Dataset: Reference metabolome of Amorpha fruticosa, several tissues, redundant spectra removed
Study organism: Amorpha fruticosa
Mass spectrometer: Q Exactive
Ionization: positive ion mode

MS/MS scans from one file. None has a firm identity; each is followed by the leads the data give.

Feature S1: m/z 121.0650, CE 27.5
m/z 51.0238 intensiteit 2 "C4H3+" / m/z 53.0395 intensiteit 12 "C4H5+" / m/z 55.0186 intensiteit 2 / m/z 65.0395 intensiteit 5 "C5H5+" / m/z 77.0395 intensiteit 3 "C6H5+" / m/z 78.0472 intensiteit 14 "C6H6+•" / m/z 79.0549 intensiteit 19 "C6H7+" / m/z 91.0549 intensiteit 34 "C7H7+" / m/z 93.0705 intensiteit 14 "C7H9+" / m/z 95.0497 intensiteit 12 "C6H7O+" / m/z 103.0547 intensiteit 11 "C8H7+" / m/z 105.0453 intensiteit 6 / m/z 105.0704 intensiteit 42 / m/z 106.0417 intensiteit 5 "C7H6O+•" / m/z 106.0783 intensiteit 3 / m/z 107.0733 intensiteit 2 / m/z 119.0860 intensiteit 6 / m/z 121.0651 intensiteit 100 "C8H9O+ precursor"
Interpretation: The ion is C8H9O+. Likely class: Benzene and substituted derivatives.

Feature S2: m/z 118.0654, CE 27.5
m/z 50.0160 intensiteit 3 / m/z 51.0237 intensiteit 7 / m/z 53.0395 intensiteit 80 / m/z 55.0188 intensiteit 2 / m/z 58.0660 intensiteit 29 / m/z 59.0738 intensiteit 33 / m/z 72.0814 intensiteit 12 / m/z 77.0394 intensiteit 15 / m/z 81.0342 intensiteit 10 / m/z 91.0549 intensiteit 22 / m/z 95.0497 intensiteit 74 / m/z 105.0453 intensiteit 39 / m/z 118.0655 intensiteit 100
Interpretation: Tentative composition C8H8N+. This spectrum alone may not be enough to confirm it.

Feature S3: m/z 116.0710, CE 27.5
m/z 56.9657 intensiteit 5 / m/z 70.0660 intensiteit 100 "C4H8N+" / m/z 90.0156 intensiteit 3 / m/z 116.0710 intensiteit 9 "C5H10NO2+ precursor"
Interpretation: Likely formula C5H9NO2 ([M+H]+, ion C5H10NO2+).
Candidates for C5H9NO2 [M+H]+, with the chance of each: Proline, O=C(O)C1CCCN1: 0.39 | Allylglycine, C=CCC(N)C(=O)O: 0.03 | none of these: 0.58

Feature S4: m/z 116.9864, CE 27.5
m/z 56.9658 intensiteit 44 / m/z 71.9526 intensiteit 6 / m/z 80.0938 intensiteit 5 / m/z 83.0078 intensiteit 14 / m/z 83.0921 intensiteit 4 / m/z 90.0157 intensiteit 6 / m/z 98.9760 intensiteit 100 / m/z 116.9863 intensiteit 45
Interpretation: Reads as inorganic or metal-containing ion.

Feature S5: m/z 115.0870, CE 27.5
m/z 53.0395 intensiteit 4 "C4H5+" / m/z 55.0188 intensiteit 4 "C3H3O+" / m/z 55.0551 intensiteit 14 "C4H7+" / m/z 56.0140 intensiteit 13 "C2H2NO+" / m/z 56.9656 intensiteit 2 / m/z 59.0501 intensiteit 2 "C3H7O+" / m/z 67.0551 intensiteit 7 / m/z 69.0344 intensiteit 2 "C4H5O+" / m/z 69.0456 intensiteit 4 "C3H5N2+" / m/z 69.0707 intensiteit 7 / m/z 70.0038 intensiteit 1 / m/z 70.0659 intensiteit 5 "C4H8N+" / m/z 73.0655 intensiteit 1 "C4H9O+" / m/z 80.0502 intensiteit 22 "C5H6N+" / m/z 85.0652 intensiteit 1 / m/z 87.0447 intensiteit 2 / m/z 97.0766 intensiteit 33 "C5H9N2+" / m/z 115.0869 intensiteit 100 "C5H11N2O+ precursor"
Interpretation: Likely formula C5H10N2O ([M+H]+, ion C5H11N2O+).

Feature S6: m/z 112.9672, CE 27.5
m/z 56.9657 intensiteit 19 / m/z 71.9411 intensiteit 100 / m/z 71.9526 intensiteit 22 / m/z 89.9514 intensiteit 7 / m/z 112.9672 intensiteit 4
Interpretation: Reads as inorganic or metal-containing ion.

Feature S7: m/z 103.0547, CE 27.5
m/z 51.0238 intensiteit 2 "C4H3+" / m/z 53.0395 intensiteit 22 "C4H5+" / m/z 55.0187 intensiteit 1 / m/z 56.9657 intensiteit 3 / m/z 57.0343 intensiteit 1 / m/z 58.0660 intensiteit 1 / m/z 60.0214 intensiteit 2 / m/z 60.9585 intensiteit 1 / m/z 70.9828 intensiteit 1 / m/z 70.9863 intensiteit 1 / m/z 71.9178 intensiteit 1 / m/z 77.0393 intensiteit 5 "C6H5+" / m/z 81.0342 intensiteit 2 / m/z 85.0290 intensiteit 1 / m/z 88.0161 intensiteit 2 / m/z 95.0498 intensiteit 21 / m/z 103.0547 intensiteit 100 "C8H7+ precursor"
Interpretation: Tentative composition C8H7+. This spectrum alone may not be enough to confirm it.

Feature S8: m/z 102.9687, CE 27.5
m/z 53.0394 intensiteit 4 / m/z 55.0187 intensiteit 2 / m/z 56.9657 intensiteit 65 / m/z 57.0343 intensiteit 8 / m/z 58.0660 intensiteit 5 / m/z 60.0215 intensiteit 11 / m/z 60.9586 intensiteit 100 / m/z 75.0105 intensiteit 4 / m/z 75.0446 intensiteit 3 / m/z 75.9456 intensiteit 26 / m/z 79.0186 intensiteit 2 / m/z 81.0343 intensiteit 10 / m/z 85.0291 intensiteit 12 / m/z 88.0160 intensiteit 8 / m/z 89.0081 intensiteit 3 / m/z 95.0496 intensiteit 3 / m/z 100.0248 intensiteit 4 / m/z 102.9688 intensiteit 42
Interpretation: Reads as inorganic or metal-containing ion.
